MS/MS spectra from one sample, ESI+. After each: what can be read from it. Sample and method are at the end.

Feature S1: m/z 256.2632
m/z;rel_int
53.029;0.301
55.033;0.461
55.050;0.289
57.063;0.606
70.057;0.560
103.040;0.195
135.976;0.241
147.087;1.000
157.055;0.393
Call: The ion is C16H34NO+. This scan alone may not settle the call. Some main peaks are unassigned, so the spectrum may be mixed. Retention time: 123 s.

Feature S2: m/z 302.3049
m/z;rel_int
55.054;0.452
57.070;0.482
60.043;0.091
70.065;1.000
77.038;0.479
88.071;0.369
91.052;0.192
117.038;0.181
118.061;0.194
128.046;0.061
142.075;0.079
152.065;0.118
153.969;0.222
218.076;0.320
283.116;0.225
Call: The ion is C18H40NO2+. This scan alone may not settle the call. Retention time: 129 s.

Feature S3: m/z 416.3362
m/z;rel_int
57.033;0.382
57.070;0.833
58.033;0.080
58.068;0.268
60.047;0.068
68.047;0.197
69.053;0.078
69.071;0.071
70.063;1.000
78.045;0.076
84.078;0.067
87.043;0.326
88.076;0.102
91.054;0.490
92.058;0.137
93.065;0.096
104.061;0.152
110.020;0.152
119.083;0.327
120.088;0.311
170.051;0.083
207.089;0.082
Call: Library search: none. Formula candidates: C23H46NO5+, score 0.45. Fragments with one fitting formula: 88.076 C4H10NO+, 87.043 C4H7O2+, 70.063 C4H8N+, 57.070 C4H9+, 57.033 C3H5O+. Possible markers: 70.063 (proline immonium). Retention time: 133 s.

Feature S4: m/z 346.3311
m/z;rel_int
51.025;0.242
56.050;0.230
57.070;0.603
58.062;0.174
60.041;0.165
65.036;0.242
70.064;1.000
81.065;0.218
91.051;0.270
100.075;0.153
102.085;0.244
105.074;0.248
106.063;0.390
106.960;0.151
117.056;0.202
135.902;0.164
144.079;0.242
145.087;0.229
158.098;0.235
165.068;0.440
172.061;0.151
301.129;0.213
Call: The ion is C20H44NO3+. This scan alone may not settle the call. Some main peaks are unassigned, so the spectrum may be mixed. Retention time: 133 s.

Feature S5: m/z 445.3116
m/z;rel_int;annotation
57.033;0.714;C3H5O+
57.069;0.250;C4H9+
66.041;0.459;
69.030;0.364;C2H6NaO+
77.037;0.217;
105.068;0.361;
108.060;0.257;
117.055;0.349;C5H9O3+
118.063;0.771;
121.086;0.833;C5H13O3+
130.065;0.492;
131.069;0.341;C6H11O3+
132.079;1.000;
145.086;0.238;C7H13O3+
146.092;0.254;
158.093;0.373;
159.098;0.559;
191.112;0.444;
222.970;0.208;
252.007;0.449;
271.090;0.484;
288.115;0.307;
Call: Tentatively CCCCCCCCCCOCCOCCOCCOCCOCCOCCO or a related isomer (C22H46O7, [M+Na]+). Another ion of the same compound would help confirm this. Estimated probability 0.62. Retention time: 140 s.

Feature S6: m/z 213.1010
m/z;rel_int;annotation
51.021;0.376;
53.039;0.479;C4H5+
54.032;0.242;C3H4N+
63.021;0.289;C5H3+
65.037;1.000;C5H5+
66.046;0.420;
77.038;0.688;C6H5+
80.048;0.594;C5H6N+
81.054;0.142;
92.049;0.277;C6H6N+
108.067;0.157;
109.068;0.103;
115.055;0.166;C9H7+ loss of C4H6N2O
119.057;0.103;
127.049;0.143;
128.046;0.104;
130.061;0.189;
139.057;0.173;
140.053;0.230;
166.063;0.128;C12H8N+ loss of CH5NO
167.075;0.154;
168.074;0.123;
Call: Tentative composition C13H13N2O+. Estimated probability 0.52. Retention time: 143 s.
Structure candidates for C13H12N2O [M+H]+, most likely first: 2-[(E)-(phenylhydrazinylidene)methyl]phenol, Oc1ccccc1C=NNc1ccccc1 0.20; 1,3-Diphenylurea, O=C(Nc1ccccc1)Nc1ccccc1 0.08; N'-Phenylbenzohydrazide, O=C(NNc1ccccc1)c1ccccc1 0.04; other 0.68

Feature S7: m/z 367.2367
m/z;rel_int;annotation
55.053;0.151;C4H7+
57.033;0.279;C3H5O+
65.036;0.078;
77.037;0.117;C6H5+
80.047;0.103;
92.049;0.074;C6H6N+
93.057;1.000;
94.060;0.067;
105.067;0.060;C3H9N2O2+
107.060;0.430;C6H7N2+
108.067;0.547;
119.047;0.069;
129.068;0.092;C10H9+
134.046;0.112;
140.049;0.100;C10H6N+
166.065;0.105;C12H8N+
167.072;0.264;
168.077;0.188;
181.073;0.131;
182.078;0.075;
183.088;0.294;
184.097;0.317;
Call: C23H31N2O2+; most likely C23H30N2O2 as [M+H]+. No structure assigned. Estimated probability 0.81. Retention time: 145 s.

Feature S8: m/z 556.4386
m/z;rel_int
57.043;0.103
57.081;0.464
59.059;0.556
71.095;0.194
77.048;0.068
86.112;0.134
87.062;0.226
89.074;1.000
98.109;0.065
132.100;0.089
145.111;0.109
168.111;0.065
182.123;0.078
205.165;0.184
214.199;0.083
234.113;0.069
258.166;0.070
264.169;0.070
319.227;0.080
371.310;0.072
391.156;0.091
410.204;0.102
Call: Tentative composition C28H62NO9+. This scan alone may not settle the call. Some main peaks are unassigned, so the spectrum may be mixed. Retention time: 151 s.

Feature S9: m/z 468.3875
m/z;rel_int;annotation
57.068;1.000;C4H9+
58.069;0.067;
69.070;0.116;C5H9+
81.038;0.095;
83.085;0.123;C6H11+
84.085;0.140;
89.060;0.557;
90.069;0.388;
105.037;0.128;
133.083;0.055;
136.023;0.120;
159.096;0.106;
182.091;0.115;
187.081;0.156;
197.066;0.087;C6H13O7+
202.077;0.052;
209.097;0.070;
250.143;0.102;
270.824;0.231;
290.139;0.056;
336.143;0.052;
381.205;0.102;
Call: Tentative composition C24H54NO7+. Estimated probability 0.58. Retention time: 153 s.
Structure candidates for C24H50O7 [M+NH4]+, most likely first: Hexaethylene glycol monododecyl ether, CCCCCCCCCCCCOCCOCCOCCOCCOCCOCCO 0.39; other 0.61

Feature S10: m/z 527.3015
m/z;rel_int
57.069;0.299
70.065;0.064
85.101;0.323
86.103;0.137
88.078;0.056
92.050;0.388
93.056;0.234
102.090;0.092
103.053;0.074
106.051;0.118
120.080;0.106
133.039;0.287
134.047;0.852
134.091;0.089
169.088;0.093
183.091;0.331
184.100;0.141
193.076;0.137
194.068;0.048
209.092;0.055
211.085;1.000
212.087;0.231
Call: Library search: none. No formula scored well. Fragments with one fitting formula: 85.101 C6H13+, 70.065 C4H8N+, 57.069 C4H9+. Retention time: 153 s.

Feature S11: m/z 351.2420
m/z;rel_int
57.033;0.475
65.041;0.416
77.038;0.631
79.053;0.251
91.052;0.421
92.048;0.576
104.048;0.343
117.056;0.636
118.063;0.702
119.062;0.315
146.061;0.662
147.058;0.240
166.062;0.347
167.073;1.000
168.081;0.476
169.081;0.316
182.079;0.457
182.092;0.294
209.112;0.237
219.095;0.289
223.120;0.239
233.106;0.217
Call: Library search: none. No formula scored well. Fragments with one fitting formula: 57.033 C3H5O+. Retention time: 153 s.

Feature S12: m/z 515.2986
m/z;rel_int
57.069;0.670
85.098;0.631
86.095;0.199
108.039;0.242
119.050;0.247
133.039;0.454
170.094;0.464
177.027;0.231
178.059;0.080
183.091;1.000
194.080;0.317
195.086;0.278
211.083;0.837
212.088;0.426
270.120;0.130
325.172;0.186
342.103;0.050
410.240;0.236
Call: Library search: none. No formula scored well. Fragments with one fitting formula: 86.095 C5H12N+, 57.069 C4H9+. Possible markers: 86.095 (leucine or isoleucine immonium). Retention time: 155 s.

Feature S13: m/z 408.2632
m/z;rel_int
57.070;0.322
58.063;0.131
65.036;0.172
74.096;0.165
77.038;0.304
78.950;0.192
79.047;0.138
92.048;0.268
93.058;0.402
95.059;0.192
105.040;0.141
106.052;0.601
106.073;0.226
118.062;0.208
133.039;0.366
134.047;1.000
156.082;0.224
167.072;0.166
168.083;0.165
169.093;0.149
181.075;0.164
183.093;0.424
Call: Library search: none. No formula scored well. Fragments with one fitting formula: 74.096 C4H12N+, 57.070 C4H9+. Retention time: 155 s.

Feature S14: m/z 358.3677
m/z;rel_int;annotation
55.043;0.110;
55.055;0.101;C4H7+
56.050;0.053;C3H6N+
57.069;0.809;C4H9+
58.065;0.123;C3H8N+
68.048;0.271;C4H6N+
70.064;1.000;C4H8N+
77.038;0.085;
84.078;0.118;
88.076;0.250;C4H10NO+
89.077;0.130;
93.054;0.110;
115.048;0.061;
119.067;0.048;
141.053;0.044;
153.063;0.041;
156.077;0.092;
201.223;0.057;
209.122;0.044;
299.153;0.050;
Call: Tentatively Stearyldiethanolamine, CCCCCCCCCCCCCCCCCCN(CCO)CCO or a related isomer (C22H47NO2, [M+H]+). Class: Organonitrogen compounds. Estimated probability 0.53. Retention time: 164 s.
Structure candidates for C22H47NO2 [M+H]+, most likely first: Stearyldiethanolamine, CCCCCCCCCCCCCCCCCCN(CCO)CCO 0.53; other 0.47

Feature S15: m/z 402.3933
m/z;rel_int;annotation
55.053;0.089;C4H7+
56.050;0.080;C3H6N+
57.070;1.000;C4H9+
58.061;0.106;
70.065;0.837;C4H8N+
84.080;0.053;C5H10N+
88.075;0.179;C4H10NO+
89.079;0.048;
102.091;0.065;C5H12NO+
103.092;0.048;
119.089;0.046;
184.112;0.055;
199.034;0.044;
203.081;0.043;
222.059;0.058;
246.126;0.043;
Call: Tentative composition C24H52NO3+. Estimated probability 0.50. Retention time: 167 s.
Structure candidates for C24H51NO3 [M+H]+, most likely first: 2-[2-(2-hydroxyethoxy)ethyl-octadecylamino]ethanol, CCCCCCCCCCCCCCCCCCN(CCO)CCOCCO 0.34; 2-[2-hydroxyethyl(2-octadecoxyethyl)amino]ethanol, CCCCCCCCCCCCCCCCCCOCCN(CCO)CCO 0.04; other 0.62

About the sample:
Organism: Antarctic bacteria
Acquired on: Agilent QTOF
Sample: medium: IMA
Project: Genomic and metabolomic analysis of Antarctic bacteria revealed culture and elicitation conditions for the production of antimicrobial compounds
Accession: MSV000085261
